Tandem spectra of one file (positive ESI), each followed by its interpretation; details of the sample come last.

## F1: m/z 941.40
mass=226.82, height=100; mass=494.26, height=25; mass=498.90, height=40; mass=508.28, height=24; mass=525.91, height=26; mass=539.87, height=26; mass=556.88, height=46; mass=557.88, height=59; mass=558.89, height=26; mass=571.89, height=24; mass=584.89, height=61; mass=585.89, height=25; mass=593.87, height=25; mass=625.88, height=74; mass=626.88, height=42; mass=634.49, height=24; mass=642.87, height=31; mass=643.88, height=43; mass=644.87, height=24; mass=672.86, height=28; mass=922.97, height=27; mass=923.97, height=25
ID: Ion formula probably C38H69O26+. The call may need more than this one scan. Eluted at 11.2 min.

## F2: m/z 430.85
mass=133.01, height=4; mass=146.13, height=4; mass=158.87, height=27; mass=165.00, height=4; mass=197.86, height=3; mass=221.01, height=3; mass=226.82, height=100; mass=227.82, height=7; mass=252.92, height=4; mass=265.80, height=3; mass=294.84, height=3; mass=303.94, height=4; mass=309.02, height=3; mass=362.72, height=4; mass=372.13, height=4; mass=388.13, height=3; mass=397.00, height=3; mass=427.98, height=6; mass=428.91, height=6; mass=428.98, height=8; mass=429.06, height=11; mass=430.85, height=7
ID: Reads as inorganic or metal-containing ion. A better scan would help confirm this. Eluted at 11.3 min.

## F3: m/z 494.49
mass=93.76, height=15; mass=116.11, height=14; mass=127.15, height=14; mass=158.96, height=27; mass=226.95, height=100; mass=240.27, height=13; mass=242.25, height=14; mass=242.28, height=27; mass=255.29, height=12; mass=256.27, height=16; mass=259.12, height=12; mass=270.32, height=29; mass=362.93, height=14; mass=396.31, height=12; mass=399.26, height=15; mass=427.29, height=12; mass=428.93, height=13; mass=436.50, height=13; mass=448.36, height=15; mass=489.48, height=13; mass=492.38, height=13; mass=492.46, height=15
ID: Ion formula probably C32H64NO2+. Another ion of the same compound would help confirm this. Eluted at 12.2 min.

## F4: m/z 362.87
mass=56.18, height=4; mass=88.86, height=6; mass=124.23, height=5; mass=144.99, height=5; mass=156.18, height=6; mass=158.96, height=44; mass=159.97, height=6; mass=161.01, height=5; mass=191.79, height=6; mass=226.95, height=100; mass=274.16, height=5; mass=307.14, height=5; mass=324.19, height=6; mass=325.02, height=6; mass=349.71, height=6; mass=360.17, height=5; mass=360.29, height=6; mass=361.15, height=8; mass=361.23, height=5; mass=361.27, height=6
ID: Reads as inorganic or metal-containing ion. A better scan would help confirm this. Eluted at 12.5 min.

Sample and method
Source: Cyanobacteria
Instrument: maXis
Study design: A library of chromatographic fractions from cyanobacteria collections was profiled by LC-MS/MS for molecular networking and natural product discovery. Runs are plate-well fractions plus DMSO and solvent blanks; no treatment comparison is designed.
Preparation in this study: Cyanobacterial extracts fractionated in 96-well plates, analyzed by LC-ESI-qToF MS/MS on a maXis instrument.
Run details: method: LC-ESI-qToF MS/MS, maXis
Data set: Cyanobacteria
Accession: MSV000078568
